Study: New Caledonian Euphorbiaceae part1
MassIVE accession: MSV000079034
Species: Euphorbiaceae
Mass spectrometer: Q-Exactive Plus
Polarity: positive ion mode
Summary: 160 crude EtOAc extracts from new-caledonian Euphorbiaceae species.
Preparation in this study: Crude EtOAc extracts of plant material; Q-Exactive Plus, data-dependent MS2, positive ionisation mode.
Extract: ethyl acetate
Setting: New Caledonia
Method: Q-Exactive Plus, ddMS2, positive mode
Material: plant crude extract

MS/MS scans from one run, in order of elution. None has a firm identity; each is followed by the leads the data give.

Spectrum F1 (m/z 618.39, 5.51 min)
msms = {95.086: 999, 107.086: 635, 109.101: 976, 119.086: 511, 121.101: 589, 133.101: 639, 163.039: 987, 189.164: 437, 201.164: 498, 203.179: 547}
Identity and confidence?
By mass alone: 133.101 C10H13+, 119.086 C9H11+, 109.101 C8H13+, 107.086 C8H11+, 95.086 C7H11+. No formula scored well. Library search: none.

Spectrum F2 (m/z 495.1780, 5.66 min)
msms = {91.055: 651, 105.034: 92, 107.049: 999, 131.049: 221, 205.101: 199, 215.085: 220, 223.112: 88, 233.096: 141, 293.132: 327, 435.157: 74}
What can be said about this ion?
By mass alone: 107.049 C7H7O+, 91.055 C7H7+. Often a marker: 91.055 (benzyl or tropylium); isomers are possible. No formula scored well. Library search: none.

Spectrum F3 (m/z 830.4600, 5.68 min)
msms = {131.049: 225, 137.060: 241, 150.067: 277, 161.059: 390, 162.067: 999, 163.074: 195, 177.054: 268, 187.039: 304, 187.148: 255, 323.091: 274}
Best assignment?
No formula scored well. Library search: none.

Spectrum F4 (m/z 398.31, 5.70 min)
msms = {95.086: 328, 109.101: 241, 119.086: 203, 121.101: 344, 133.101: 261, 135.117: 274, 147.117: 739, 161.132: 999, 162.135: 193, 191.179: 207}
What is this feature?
By mass alone: 161.132 C12H17+, 147.117 C11H15+, 133.101 C10H13+, 119.086 C9H11+, 109.101 C8H13+, 95.086 C7H11+. No formula scored well. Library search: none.

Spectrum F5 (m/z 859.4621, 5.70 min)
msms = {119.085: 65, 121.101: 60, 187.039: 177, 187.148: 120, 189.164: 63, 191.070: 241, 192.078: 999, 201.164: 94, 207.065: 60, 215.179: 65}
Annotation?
By mass alone: 119.085 C9H11+. No formula scored well. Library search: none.

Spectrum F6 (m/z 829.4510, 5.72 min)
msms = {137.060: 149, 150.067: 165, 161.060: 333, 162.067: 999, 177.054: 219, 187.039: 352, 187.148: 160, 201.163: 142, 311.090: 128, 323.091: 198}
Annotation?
No formula scored well. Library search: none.

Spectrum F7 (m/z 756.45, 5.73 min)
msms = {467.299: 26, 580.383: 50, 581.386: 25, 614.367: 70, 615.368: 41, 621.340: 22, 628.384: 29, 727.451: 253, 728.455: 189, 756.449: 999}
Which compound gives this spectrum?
No formula scored well. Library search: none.

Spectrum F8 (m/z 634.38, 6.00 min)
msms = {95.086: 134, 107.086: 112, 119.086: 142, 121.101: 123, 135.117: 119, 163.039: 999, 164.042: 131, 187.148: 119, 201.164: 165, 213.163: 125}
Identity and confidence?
By mass alone: 119.086 C9H11+, 107.086 C8H11+, 95.086 C7H11+. No formula scored well. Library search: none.

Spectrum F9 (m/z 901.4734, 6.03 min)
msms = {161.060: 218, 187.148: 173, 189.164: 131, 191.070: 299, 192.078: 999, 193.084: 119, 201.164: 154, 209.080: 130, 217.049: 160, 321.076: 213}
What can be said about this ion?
No formula scored well. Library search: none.

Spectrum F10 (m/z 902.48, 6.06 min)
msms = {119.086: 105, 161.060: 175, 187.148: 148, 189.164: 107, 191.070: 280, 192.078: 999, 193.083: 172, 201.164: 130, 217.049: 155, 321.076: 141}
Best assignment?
By mass alone: 119.086 C9H11+. No formula scored well. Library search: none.

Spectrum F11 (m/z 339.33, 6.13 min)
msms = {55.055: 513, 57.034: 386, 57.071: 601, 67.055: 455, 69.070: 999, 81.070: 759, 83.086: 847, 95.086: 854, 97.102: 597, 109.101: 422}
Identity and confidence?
By mass alone: 109.101 C8H13+, 97.102 C7H13+, 95.086 C7H11+, 83.086 C6H11+, 81.070 C6H9+, 69.070 C5H9+, 67.055 C5H7+. No formula scored well. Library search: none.

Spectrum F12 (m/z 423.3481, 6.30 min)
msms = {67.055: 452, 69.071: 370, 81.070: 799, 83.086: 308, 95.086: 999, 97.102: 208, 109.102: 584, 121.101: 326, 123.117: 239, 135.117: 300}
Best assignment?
By mass alone: 123.117 C9H15+, 109.102 C8H13+, 97.102 C7H13+, 95.086 C7H11+, 83.086 C6H11+, 81.070 C6H9+. No formula scored well. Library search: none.

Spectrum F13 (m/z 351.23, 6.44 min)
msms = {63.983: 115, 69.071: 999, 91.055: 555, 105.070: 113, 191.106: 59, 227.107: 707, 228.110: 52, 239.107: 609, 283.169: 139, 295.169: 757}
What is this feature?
By mass alone: 105.070 C8H9+, 91.055 C7H7+, 69.071 C5H9+. Often a marker: 91.055 (benzyl or tropylium); isomers are possible. No formula scored well. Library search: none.

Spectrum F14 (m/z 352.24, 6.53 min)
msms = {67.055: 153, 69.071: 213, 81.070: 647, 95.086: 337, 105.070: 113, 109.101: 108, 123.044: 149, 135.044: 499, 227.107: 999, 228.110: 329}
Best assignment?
By mass alone: 123.044 C7H7O2+, 109.101 C8H13+, 105.070 C8H9+, 95.086 C7H11+, 81.070 C6H9+, 69.071 C5H9+, 67.055 C5H7+. No formula scored well. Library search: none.

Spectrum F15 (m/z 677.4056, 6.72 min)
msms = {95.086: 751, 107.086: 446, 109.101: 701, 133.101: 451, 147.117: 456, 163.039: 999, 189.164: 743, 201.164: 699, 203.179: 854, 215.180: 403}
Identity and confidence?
By mass alone: 147.117 C11H15+, 133.101 C10H13+, 109.101 C8H13+, 107.086 C8H11+, 95.086 C7H11+. No formula scored well. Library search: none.

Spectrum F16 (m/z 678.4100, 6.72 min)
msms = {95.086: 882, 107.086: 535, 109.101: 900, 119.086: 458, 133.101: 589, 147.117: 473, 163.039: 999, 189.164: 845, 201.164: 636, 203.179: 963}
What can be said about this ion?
By mass alone: 147.117 C11H15+, 133.101 C10H13+, 119.086 C9H11+, 109.101 C8H13+, 107.086 C8H11+, 95.086 C7H11+. No formula scored well. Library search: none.

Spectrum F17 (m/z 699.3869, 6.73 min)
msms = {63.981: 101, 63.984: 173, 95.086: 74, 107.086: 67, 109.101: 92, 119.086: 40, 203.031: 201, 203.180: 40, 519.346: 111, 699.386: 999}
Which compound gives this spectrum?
By mass alone: 119.086 C9H11+, 109.101 C8H13+, 107.086 C8H11+, 95.086 C7H11+. No formula scored well. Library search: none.

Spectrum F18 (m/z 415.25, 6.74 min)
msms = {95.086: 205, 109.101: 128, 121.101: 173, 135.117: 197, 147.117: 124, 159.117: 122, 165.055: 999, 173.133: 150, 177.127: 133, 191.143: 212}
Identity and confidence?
By mass alone: 173.133 C13H17+, 159.117 C12H15+, 147.117 C11H15+, 109.101 C8H13+, 95.086 C7H11+. No formula scored well. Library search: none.

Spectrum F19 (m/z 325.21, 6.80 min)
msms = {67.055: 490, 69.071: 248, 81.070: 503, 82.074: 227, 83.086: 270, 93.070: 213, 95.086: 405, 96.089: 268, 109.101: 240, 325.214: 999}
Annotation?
By mass alone: 109.101 C8H13+, 95.086 C7H11+, 93.070 C7H9+, 83.086 C6H11+, 81.070 C6H9+, 69.071 C5H9+, 67.055 C5H7+. No formula scored well. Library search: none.

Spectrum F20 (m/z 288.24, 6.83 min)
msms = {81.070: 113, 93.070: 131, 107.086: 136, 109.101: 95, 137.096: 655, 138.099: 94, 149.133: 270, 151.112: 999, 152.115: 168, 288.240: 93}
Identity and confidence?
By mass alone: 149.133 C11H17+, 109.101 C8H13+, 107.086 C8H11+, 93.070 C7H9+, 81.070 C6H9+. No formula scored well. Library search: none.

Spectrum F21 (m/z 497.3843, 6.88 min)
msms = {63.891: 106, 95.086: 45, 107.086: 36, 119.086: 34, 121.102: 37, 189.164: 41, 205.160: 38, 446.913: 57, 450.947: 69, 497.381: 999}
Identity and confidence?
By mass alone: 107.086 C8H11+, 95.086 C7H11+. No formula scored well. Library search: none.

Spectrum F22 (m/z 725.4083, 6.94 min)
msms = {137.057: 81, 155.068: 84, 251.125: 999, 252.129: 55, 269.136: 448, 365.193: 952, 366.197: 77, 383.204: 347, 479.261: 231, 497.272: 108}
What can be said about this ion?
No formula scored well. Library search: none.

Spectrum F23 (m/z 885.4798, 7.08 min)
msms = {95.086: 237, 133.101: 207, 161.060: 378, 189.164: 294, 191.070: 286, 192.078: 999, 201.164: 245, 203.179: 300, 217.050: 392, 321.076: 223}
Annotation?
By mass alone: 133.101 C10H13+, 95.086 C7H11+. No formula scored well. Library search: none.

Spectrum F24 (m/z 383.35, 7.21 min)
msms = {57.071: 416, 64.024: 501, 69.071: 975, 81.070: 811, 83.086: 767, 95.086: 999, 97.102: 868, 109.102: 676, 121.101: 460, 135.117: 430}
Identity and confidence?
By mass alone: 109.102 C8H13+, 97.102 C7H13+, 95.086 C7H11+, 83.086 C6H11+, 81.070 C6H9+, 69.071 C5H9+. No formula scored well. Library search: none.

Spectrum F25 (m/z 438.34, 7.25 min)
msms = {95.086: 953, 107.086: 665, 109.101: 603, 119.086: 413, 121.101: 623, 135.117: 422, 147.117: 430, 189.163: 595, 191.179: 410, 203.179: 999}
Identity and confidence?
By mass alone: 147.117 C11H15+, 119.086 C9H11+, 109.101 C8H13+, 107.086 C8H11+, 95.086 C7H11+. No formula scored well. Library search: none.

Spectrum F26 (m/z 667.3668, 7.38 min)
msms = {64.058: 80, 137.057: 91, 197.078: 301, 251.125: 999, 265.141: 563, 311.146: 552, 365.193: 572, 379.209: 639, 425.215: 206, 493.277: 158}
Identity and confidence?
No formula scored well. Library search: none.

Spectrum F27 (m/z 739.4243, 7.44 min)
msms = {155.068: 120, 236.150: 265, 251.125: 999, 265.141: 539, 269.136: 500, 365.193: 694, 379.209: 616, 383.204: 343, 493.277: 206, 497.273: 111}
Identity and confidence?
No formula scored well. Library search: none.

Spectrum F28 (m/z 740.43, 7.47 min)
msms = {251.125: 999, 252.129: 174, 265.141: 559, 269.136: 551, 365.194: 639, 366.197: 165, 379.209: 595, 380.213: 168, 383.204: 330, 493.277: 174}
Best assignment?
Best ion formula, uncertain: C37H64NaO13+. The selected precursor is its M+1 isotope peak.

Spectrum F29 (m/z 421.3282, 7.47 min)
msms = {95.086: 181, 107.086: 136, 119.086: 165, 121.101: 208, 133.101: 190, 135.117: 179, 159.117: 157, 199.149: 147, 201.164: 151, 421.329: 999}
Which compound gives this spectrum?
By mass alone: 159.117 C12H15+, 133.101 C10H13+, 119.086 C9H11+, 107.086 C8H11+, 95.086 C7H11+. No formula scored well. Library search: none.

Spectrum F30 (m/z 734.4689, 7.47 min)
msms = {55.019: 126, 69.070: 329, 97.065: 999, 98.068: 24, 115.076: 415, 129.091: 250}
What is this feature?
By mass alone: 129.091 C7H13O2+, 115.076 C6H11O2+, 97.065 C6H9O+, 69.070 C5H9+. No formula scored well. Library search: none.

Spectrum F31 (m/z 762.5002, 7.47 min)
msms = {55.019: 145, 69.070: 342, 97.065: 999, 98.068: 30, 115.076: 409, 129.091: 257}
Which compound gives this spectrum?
By mass alone: 129.091 C7H13O2+, 115.076 C6H11O2+, 97.065 C6H9O+, 69.070 C5H9+. No formula scored well. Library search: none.

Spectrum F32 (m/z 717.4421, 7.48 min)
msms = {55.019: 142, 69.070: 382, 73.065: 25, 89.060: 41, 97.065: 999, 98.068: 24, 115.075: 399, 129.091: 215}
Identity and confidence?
By mass alone: 129.091 C7H13O2+, 115.075 C6H11O2+, 97.065 C6H9O+, 69.070 C5H9+. No formula scored well. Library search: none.

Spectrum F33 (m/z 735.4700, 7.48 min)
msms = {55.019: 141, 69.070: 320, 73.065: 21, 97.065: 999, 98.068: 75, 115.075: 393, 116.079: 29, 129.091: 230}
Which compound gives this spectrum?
Best ion formula, uncertain: C37H68NO13+. The selected precursor is its M+1 isotope peak.

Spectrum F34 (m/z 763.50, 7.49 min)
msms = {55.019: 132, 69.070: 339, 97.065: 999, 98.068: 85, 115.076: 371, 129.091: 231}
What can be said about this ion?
Best ion formula, uncertain: C39H72NO13+. The selected precursor is its M+1 isotope peak.
